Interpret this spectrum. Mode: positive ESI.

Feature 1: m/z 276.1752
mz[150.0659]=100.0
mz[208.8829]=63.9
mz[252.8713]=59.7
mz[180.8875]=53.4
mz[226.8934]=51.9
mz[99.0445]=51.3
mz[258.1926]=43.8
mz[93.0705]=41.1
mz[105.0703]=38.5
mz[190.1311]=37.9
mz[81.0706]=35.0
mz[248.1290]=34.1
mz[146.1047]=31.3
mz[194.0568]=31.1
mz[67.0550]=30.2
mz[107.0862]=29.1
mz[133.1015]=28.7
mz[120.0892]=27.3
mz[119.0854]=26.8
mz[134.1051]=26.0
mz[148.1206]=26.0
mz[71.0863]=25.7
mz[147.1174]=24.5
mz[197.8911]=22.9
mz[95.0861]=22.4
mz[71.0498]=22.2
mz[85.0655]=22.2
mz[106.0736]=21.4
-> Ion formula probably C20H22N+. A better scan would help confirm this. Elutes at 4.8 min.

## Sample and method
Source given for the study: chemicals
MS platform: Q Exactive Plus
Sample metadata: time: 45 min; dose: 0.000001 uM; material: hydroxybupropion; setting: Metal surface
Title: Swabbing Project Massive Documents data
